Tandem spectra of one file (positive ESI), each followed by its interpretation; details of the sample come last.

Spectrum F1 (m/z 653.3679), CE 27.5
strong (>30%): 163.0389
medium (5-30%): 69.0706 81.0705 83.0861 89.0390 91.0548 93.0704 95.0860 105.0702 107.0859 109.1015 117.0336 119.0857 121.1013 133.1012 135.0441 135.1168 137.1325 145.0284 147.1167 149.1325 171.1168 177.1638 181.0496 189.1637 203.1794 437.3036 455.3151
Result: C38H53O9+; most likely C38H52O9 as [M+H]+. No structure assigned.
Peaks:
m/z 69.0706 C5H9+
m/z 81.0705 C6H9+
m/z 83.0861 C6H11+
m/z 89.0390 C7H5+
m/z 91.0548 C7H7+
m/z 93.0704 C7H9+
m/z 95.0860 C7H11+
m/z 105.0702 C8H9+
m/z 107.0859 C8H11+
m/z 109.1015 C8H13+
m/z 117.0336 C8H5O+
m/z 119.0857 C9H11+
m/z 121.1013 C9H13+
m/z 133.1012 C10H13+
m/z 135.0441 C8H7O2+
m/z 135.1168 C10H15+
m/z 137.1325 C10H17+
m/z 145.0284 C9H5O2+
m/z 147.1167 C11H15+
m/z 149.1325 C11H17+
m/z 163.0389 C9H7O3+
m/z 171.1168 C13H15+
m/z 177.1638 C13H21+
m/z 181.0496 C9H9O4+
m/z 189.1637 C14H21+
m/z 203.1794 C15H23+
m/z 455.3151 C29H43O4+

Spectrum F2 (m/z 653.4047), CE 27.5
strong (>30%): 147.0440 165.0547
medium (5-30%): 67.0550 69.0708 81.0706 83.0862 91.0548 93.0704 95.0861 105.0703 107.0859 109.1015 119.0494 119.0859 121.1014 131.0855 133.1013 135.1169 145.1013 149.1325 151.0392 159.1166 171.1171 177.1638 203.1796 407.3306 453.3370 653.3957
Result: C39H57O8+; most likely C39H56O8 as [M+H]+. No structure assigned.
Peaks:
m/z 67.0550 C5H7+
m/z 69.0708 C5H9+
m/z 81.0706 C6H9+
m/z 83.0862 C6H11+
m/z 91.0548 C7H7+
m/z 93.0704 C7H9+
m/z 95.0861 C7H11+
m/z 105.0703 C8H9+
m/z 107.0859 C8H11+
m/z 109.1015 C8H13+
m/z 119.0494 C8H7O+
m/z 119.0859 C9H11+
m/z 121.1014 C9H13+
m/z 131.0855 C10H11+
m/z 133.1013 C10H13+
m/z 135.1169 C10H15+
m/z 145.1013 C11H13+
m/z 147.0440 C9H7O2+
m/z 149.1325 C11H17+
m/z 151.0392 C8H7O3+
m/z 159.1166 C12H15+
m/z 165.0547 C9H9O3+
m/z 171.1171 C13H15+
m/z 177.1638 C13H21+
m/z 203.1796 C15H23+
m/z 407.3306 C29H43O+
m/z 453.3370 C30H45O3+

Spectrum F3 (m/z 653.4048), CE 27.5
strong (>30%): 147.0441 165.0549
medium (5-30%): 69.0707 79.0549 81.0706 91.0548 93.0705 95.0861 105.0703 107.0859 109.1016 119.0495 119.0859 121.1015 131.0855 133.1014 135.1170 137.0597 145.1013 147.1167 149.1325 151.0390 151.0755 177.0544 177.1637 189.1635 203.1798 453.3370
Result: C39H57O8+; most likely C39H56O8 as [M+H]+. No structure assigned.
Peaks:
m/z 69.0707 C5H9+
m/z 79.0549 C6H7+
m/z 81.0706 C6H9+
m/z 91.0548 C7H7+
m/z 93.0705 C7H9+
m/z 95.0861 C7H11+
m/z 105.0703 C8H9+
m/z 107.0859 C8H11+
m/z 109.1016 C8H13+
m/z 119.0495 C8H7O+
m/z 119.0859 C9H11+
m/z 121.1015 C9H13+
m/z 131.0855 C10H11+
m/z 133.1014 C10H13+
m/z 135.1170 C10H15+
m/z 137.0597 C8H9O2+
m/z 145.1013 C11H13+
m/z 147.0441 C9H7O2+
m/z 147.1167 C11H15+
m/z 149.1325 C11H17+
m/z 151.0390 C8H7O3+
m/z 151.0755 C9H11O2+
m/z 165.0549 C9H9O3+
m/z 177.0544 C10H9O3+
m/z 177.1637 C13H21+
m/z 189.1635 C14H21+
m/z 203.1798 C15H23+
m/z 453.3370 C30H45O3+

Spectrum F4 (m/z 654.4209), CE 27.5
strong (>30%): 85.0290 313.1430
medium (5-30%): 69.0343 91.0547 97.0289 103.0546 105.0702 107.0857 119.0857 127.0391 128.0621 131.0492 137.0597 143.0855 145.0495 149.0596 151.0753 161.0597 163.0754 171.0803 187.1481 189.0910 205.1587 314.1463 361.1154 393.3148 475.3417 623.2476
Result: Ion formula probably C35H60NO10+.
Peaks:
m/z 69.0343 C4H5O+
m/z 85.0290 C4H5O2+
m/z 91.0547 C7H7+
m/z 97.0289 C5H5O2+
m/z 103.0546 C8H7+
m/z 105.0702 C8H9+
m/z 107.0857 C8H11+
m/z 119.0857 C9H11+
m/z 127.0391 C6H7O3+
m/z 131.0492 C9H7O+
m/z 137.0597 C8H9O2+
m/z 143.0855 C11H11+
m/z 145.0495 C6H9O4+
m/z 149.0596 C9H9O2+
m/z 151.0753 C9H11O2+
m/z 161.0597 C10H9O2+
m/z 163.0754 C10H11O2+
m/z 171.0803 C12H11O+
m/z 187.1481 C14H19+
m/z 189.0910 C12H13O2+
m/z 205.1587 C14H21O+
m/z 313.1430 C19H21O4+
m/z 475.3417 C29H47O5+

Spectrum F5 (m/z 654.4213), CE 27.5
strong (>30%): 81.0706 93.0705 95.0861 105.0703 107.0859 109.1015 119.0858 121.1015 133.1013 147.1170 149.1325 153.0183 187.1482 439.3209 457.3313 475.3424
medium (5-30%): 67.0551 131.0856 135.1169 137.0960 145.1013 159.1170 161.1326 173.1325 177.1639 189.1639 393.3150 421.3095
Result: C35H60NO10+; most likely C35H56O10 as [M+NH4]+. No structure assigned.
Peaks:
m/z 67.0551 C5H7+
m/z 81.0706 C6H9+
m/z 93.0705 C7H9+
m/z 95.0861 C7H11+
m/z 105.0703 C8H9+
m/z 107.0859 C8H11+
m/z 109.1015 C8H13+
m/z 119.0858 C9H11+
m/z 121.1015 C9H13+
m/z 131.0856 C10H11+
m/z 133.1013 C10H13+
m/z 135.1169 C10H15+
m/z 137.0960 C9H13O+
m/z 145.1013 C11H13+
m/z 147.1170 C11H15+
m/z 149.1325 C11H17+
m/z 153.0183 C7H5O4+
m/z 159.1170 C12H15+
m/z 161.1326 C12H17+
m/z 173.1325 C13H17+
m/z 177.1639 C13H21+
m/z 187.1482 C14H19+
m/z 189.1639 C14H21+
m/z 457.3313 C29H45O4+
m/z 475.3424 C29H47O5+

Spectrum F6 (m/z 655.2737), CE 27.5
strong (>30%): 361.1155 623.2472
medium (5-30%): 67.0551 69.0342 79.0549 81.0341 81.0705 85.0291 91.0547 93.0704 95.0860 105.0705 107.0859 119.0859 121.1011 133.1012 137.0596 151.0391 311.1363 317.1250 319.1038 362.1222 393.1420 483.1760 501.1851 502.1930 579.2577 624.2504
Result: Tentatively C=CC1=C(C)C(Cc2[nH]c(C3c4[nH]c(CC5NC(=O)C(C)=C5CCO)c(C)c4C(=O)C3C(=O)OC)c(CCC(=O)O)c2C)NC1=O (C34H40N4O8, [M+Na]+).
Peaks:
m/z 67.0551 C5H7+
m/z 69.0342 C4H5O+
m/z 79.0549 C6H7+
m/z 81.0341 C5H5O+
m/z 81.0705 C6H9+
m/z 85.0291 C4H5O2+
m/z 91.0547 C7H7+
m/z 93.0704 C7H9+
m/z 95.0860 C7H11+
m/z 105.0705 C8H9+
m/z 107.0859 C8H11+
m/z 119.0859 C9H11+
m/z 121.1011 C9H13+
m/z 133.1012 C10H13+
m/z 137.0596 C8H9O2+
m/z 151.0391 C8H7O3+
m/z 317.1250 C15H17N4O4+
m/z 319.1038 C14H15N4O5+
m/z 362.1222 C16H21NNaO7+
m/z 579.2577 C32H36N4NaO5+ (C2H4O3 lost)
m/z 623.2472 C33H36N4NaO7+ (CH4O lost)
Chance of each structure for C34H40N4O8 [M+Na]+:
C=CC1=C(C)C(Cc2[nH]c(C3c4[nH]c(CC5NC(=O)C(C)=C5CCO)c(C)c4C(=O)C3C(=O)OC)c(CCC(=O)O)c2C)NC1=O 68%
other 32%

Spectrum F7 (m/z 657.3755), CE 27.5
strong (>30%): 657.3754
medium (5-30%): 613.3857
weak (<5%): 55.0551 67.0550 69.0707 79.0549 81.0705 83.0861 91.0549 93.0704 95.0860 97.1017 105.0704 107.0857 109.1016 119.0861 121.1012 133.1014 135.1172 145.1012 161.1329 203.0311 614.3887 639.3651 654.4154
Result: Ion formula probably C39H54NaO7+.
Peaks:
m/z 55.0551 C4H7+
m/z 67.0550 C5H7+
m/z 69.0707 C5H9+
m/z 79.0549 C6H7+
m/z 81.0705 C6H9+
m/z 83.0861 C6H11+
m/z 91.0549 C7H7+
m/z 93.0704 C7H9+
m/z 95.0860 C7H11+
m/z 105.0704 C8H9+
m/z 107.0857 C8H11+
m/z 109.1016 C8H13+
m/z 119.0861 C9H11+
m/z 121.1012 C9H13+
m/z 133.1014 C10H13+
m/z 135.1172 C10H15+
m/z 203.0311 C9H8NaO4+
m/z 613.3857 C38H54NaO5+ (CO2 lost)
m/z 639.3651 C39H52NaO6+ (H2O lost)
m/z 657.3754 C39H54NaO7+ (precursor)

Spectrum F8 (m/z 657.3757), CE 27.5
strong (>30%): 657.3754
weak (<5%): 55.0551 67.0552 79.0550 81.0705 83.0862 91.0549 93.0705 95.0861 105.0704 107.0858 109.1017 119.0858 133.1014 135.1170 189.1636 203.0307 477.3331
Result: Fragments with one fitting formula: 135.1170 C10H15+, 133.1014 C10H13+, 119.0858 C9H11+, 109.1017 C8H13+, 107.0858 C8H11+, 105.0704 C8H9+, 95.0861 C7H11+, 93.0705 C7H9+, 91.0549 C7H7+, 83.0862 C6H11+, 81.0705 C6H9+.

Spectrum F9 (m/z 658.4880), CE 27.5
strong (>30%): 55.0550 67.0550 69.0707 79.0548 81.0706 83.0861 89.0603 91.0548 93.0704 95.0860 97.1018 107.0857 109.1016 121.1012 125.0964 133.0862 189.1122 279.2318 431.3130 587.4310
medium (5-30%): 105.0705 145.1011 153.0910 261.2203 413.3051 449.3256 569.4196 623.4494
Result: C36H68NO9+; most likely C36H64O9 as [M+NH4]+. No structure assigned.
Peaks:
m/z 55.0550 C4H7+
m/z 67.0550 C5H7+
m/z 69.0707 C5H9+
m/z 79.0548 C6H7+
m/z 81.0706 C6H9+
m/z 83.0861 C6H11+
m/z 91.0548 C7H7+
m/z 93.0704 C7H9+
m/z 95.0860 C7H11+
m/z 97.1018 C7H13+
m/z 105.0705 C8H9+
m/z 107.0857 C8H11+
m/z 109.1016 C8H13+
m/z 121.1012 C9H13+
m/z 125.0964 C8H13O+
m/z 145.1011 C11H13+
m/z 153.0910 C9H13O2+
m/z 189.1122 C9H17O4+
m/z 279.2318 C18H31O2+
m/z 569.4196 C36H57O5+ (H11NO4 lost)
m/z 587.4310 C36H59O6+ (H9NO3 lost)

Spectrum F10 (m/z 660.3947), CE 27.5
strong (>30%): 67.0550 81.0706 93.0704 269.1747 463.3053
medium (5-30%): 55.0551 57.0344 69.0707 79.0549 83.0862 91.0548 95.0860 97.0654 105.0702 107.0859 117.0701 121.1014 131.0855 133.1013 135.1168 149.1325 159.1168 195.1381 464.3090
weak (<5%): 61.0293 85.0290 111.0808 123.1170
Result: C33H58NO12+; most likely C33H54O12 as [M+NH4]+. No structure assigned.
Peaks:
m/z 55.0551 C4H7+
m/z 57.0344 C3H5O+
m/z 61.0293 C2H5O2+
m/z 67.0550 C5H7+
m/z 69.0707 C5H9+
m/z 79.0549 C6H7+
m/z 81.0706 C6H9+
m/z 83.0862 C6H11+
m/z 85.0290 C4H5O2+
m/z 91.0548 C7H7+
m/z 93.0704 C7H9+
m/z 95.0860 C7H11+
m/z 97.0654 C6H9O+
m/z 105.0702 C8H9+
m/z 107.0859 C8H11+
m/z 111.0808 C7H11O+
m/z 117.0701 C9H9+
m/z 121.1014 C9H13+
m/z 123.1170 C9H15+
m/z 131.0855 C10H11+
m/z 133.1013 C10H13+
m/z 135.1168 C10H15+
m/z 149.1325 C11H17+
m/z 159.1168 C12H15+
m/z 195.1381 C12H19O2+
m/z 269.1747 C15H25O4+
m/z 463.3053 C27H43O6+

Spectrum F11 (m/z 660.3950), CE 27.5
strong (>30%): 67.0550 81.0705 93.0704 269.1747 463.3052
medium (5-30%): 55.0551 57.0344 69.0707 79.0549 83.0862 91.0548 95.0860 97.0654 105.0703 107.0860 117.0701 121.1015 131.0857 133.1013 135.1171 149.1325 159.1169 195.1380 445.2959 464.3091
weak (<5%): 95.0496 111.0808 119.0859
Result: C33H58NO12+; most likely C33H54O12 as [M+NH4]+. No structure assigned.
Peaks:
m/z 55.0551 C4H7+
m/z 57.0344 C3H5O+
m/z 67.0550 C5H7+
m/z 69.0707 C5H9+
m/z 79.0549 C6H7+
m/z 81.0705 C6H9+
m/z 83.0862 C6H11+
m/z 91.0548 C7H7+
m/z 93.0704 C7H9+
m/z 95.0860 C7H11+
m/z 97.0654 C6H9O+
m/z 105.0703 C8H9+
m/z 107.0860 C8H11+
m/z 117.0701 C9H9+
m/z 119.0859 C9H11+
m/z 121.1015 C9H13+
m/z 131.0857 C10H11+
m/z 133.1013 C10H13+
m/z 135.1171 C10H15+
m/z 149.1325 C11H17+
m/z 159.1169 C12H15+
m/z 195.1380 C12H19O2+
m/z 269.1747 C15H25O4+
m/z 463.3052 C27H43O6+

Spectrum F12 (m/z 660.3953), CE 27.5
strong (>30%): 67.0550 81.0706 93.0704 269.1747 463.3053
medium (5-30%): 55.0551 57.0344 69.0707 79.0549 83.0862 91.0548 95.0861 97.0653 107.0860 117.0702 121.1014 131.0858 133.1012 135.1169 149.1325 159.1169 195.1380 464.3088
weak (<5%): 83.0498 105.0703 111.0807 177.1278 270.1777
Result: C33H58NO12+; most likely C33H54O12 as [M+NH4]+. No structure assigned.
Peaks:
m/z 55.0551 C4H7+
m/z 57.0344 C3H5O+
m/z 67.0550 C5H7+
m/z 69.0707 C5H9+
m/z 79.0549 C6H7+
m/z 81.0706 C6H9+
m/z 83.0498 C5H7O+
m/z 83.0862 C6H11+
m/z 91.0548 C7H7+
m/z 93.0704 C7H9+
m/z 95.0861 C7H11+
m/z 97.0653 C6H9O+
m/z 105.0703 C8H9+
m/z 107.0860 C8H11+
m/z 111.0807 C7H11O+
m/z 117.0702 C9H9+
m/z 121.1014 C9H13+
m/z 131.0858 C10H11+
m/z 133.1012 C10H13+
m/z 135.1169 C10H15+
m/z 149.1325 C11H17+
m/z 159.1169 C12H15+
m/z 177.1278 C12H17O+
m/z 195.1380 C12H19O2+
m/z 269.1747 C15H25O4+
m/z 463.3053 C27H43O6+

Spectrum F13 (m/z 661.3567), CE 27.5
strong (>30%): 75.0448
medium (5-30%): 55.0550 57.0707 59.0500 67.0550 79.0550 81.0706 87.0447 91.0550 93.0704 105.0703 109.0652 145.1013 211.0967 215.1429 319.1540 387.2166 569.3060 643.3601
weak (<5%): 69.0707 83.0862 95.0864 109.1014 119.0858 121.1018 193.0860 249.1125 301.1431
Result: Fragments with one fitting formula: 145.1013 C11H13+, 109.0652 C7H9O+, 105.0703 C8H9+, 93.0704 C7H9+, 87.0447 C4H7O2+.

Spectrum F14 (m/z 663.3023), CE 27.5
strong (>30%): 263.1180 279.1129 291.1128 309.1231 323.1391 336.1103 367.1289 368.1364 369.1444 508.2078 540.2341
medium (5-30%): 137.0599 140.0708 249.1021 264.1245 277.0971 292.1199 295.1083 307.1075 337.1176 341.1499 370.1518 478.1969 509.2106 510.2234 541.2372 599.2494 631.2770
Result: Fragments with one fitting formula: 140.0708 C7H10NO2+. Candidate ion formulas, none certain: C35H43N4O9+ (93% of fragment height).

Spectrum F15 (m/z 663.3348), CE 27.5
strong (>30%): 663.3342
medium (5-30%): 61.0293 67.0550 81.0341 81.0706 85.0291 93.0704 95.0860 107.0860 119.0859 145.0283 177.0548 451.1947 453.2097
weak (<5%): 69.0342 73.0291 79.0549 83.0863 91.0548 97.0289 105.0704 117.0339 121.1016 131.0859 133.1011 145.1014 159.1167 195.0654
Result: Fragments with one fitting formula: 159.1167 C12H15+, 145.1014 C11H13+, 133.1011 C10H13+, 131.0859 C10H11+, 121.1016 C9H13+, 119.0859 C9H11+, 107.0860 C8H11+, 105.0704 C8H9+, 97.0289 C5H5O2+, 95.0860 C7H11+, 93.0704 C7H9+, 91.0548 C7H7+, 85.0291 C4H5O2+, 81.0706 C6H9+, 81.0341 C5H5O+, 79.0549 C6H7+, 73.0291 C3H5O2+. Candidate ion formulas, none certain: C33H52NaO12+ (86% of fragment height).

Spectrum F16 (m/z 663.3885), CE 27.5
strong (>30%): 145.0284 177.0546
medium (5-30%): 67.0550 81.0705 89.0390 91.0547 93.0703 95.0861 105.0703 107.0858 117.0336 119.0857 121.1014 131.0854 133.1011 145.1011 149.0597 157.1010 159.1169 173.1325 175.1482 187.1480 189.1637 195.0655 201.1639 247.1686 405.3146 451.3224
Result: C40H55O8+; most likely C40H54O8 as [M+H]+. No structure assigned.
Peaks:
m/z 67.0550 C5H7+
m/z 81.0705 C6H9+
m/z 89.0390 C7H5+
m/z 91.0547 C7H7+
m/z 93.0703 C7H9+
m/z 95.0861 C7H11+
m/z 105.0703 C8H9+
m/z 107.0858 C8H11+
m/z 117.0336 C8H5O+
m/z 119.0857 C9H11+
m/z 121.1014 C9H13+
m/z 131.0854 C10H11+
m/z 133.1011 C10H13+
m/z 145.0284 C9H5O2+
m/z 145.1011 C11H13+
m/z 149.0597 C9H9O2+
m/z 157.1010 C12H13+
m/z 159.1169 C12H15+
m/z 173.1325 C13H17+
m/z 175.1482 C13H19+
m/z 177.0546 C10H9O3+
m/z 187.1480 C14H19+
m/z 189.1637 C14H21+
m/z 195.0655 C10H11O4+
m/z 201.1639 C15H21+
m/z 247.1686 C16H23O2+
m/z 405.3146 C29H41O+
m/z 451.3224 C30H43O3+

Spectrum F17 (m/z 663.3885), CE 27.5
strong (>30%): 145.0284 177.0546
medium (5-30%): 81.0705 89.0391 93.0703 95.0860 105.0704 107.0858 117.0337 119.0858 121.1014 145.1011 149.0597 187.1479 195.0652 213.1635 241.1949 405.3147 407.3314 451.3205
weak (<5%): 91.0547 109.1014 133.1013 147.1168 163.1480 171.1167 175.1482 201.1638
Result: C40H55O8+; most likely C40H54O8 as [M+H]+. No structure assigned.
Peaks:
m/z 81.0705 C6H9+
m/z 89.0391 C7H5+
m/z 91.0547 C7H7+
m/z 93.0703 C7H9+
m/z 95.0860 C7H11+
m/z 105.0704 C8H9+
m/z 107.0858 C8H11+
m/z 109.1014 C8H13+
m/z 117.0337 C8H5O+
m/z 119.0858 C9H11+
m/z 121.1014 C9H13+
m/z 133.1013 C10H13+
m/z 145.0284 C9H5O2+
m/z 145.1011 C11H13+
m/z 147.1168 C11H15+
m/z 149.0597 C9H9O2+
m/z 163.1480 C12H19+
m/z 171.1167 C13H15+
m/z 175.1482 C13H19+
m/z 177.0546 C10H9O3+
m/z 187.1479 C14H19+
m/z 195.0652 C10H11O4+
m/z 201.1638 C15H21+
m/z 213.1635 C16H21+
m/z 241.1949 C18H25+
m/z 405.3147 C29H41O+
m/z 407.3314 C29H43O+
m/z 451.3205 C30H43O3+

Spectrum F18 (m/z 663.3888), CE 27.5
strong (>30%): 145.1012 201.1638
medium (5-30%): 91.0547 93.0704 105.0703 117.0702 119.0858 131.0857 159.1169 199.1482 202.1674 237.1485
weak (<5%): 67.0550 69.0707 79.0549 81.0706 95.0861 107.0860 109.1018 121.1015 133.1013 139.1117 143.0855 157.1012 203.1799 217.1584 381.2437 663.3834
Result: Candidate ion formulas, none certain: C40H55O8+ (89% of fragment height). If right, neutral C40H54O8, [M+H]+. If C40H55O8+: fragment formulas: 237.1485 C14H21O3+, 201.1638 C15H21+, 199.1482 C15H19+, 159.1169 C12H15+, 145.1012 C11H13+, 143.0855 C11H11+, 133.1013 C10H13+, 131.0857 C10H11+, 121.1015 C9H13+, 119.0858 C9H11+, 117.0702 C9H9+, 109.1018 C8H13+, 107.0860 C8H11+, 105.0703 C8H9+, 95.0861 C7H11+, 93.0704 C7H9+, 91.0547 C7H7+, 81.0706 C6H9+, 69.0707 C5H9+.

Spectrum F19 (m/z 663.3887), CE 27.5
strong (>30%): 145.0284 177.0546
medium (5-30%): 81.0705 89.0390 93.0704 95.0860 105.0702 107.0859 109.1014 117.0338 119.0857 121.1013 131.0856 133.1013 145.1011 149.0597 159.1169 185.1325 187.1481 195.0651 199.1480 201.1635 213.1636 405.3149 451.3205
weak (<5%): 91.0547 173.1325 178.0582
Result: C40H55O8+; most likely C40H54O8 as [M+H]+. No structure assigned.
Peaks:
m/z 81.0705 C6H9+
m/z 89.0390 C7H5+
m/z 91.0547 C7H7+
m/z 93.0704 C7H9+
m/z 95.0860 C7H11+
m/z 105.0702 C8H9+
m/z 107.0859 C8H11+
m/z 109.1014 C8H13+
m/z 117.0338 C8H5O+
m/z 119.0857 C9H11+
m/z 121.1013 C9H13+
m/z 131.0856 C10H11+
m/z 133.1013 C10H13+
m/z 145.0284 C9H5O2+
m/z 145.1011 C11H13+
m/z 149.0597 C9H9O2+
m/z 159.1169 C12H15+
m/z 173.1325 C13H17+
m/z 177.0546 C10H9O3+
m/z 185.1325 C14H17+
m/z 187.1481 C14H19+
m/z 195.0651 C10H11O4+
m/z 199.1480 C15H19+
m/z 201.1635 C15H21+
m/z 213.1636 C16H21+
m/z 405.3149 C29H41O+
m/z 451.3205 C30H43O3+

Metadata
Source given for the study: Callistemon rigidus
Instrument: Q Exactive
Dataset: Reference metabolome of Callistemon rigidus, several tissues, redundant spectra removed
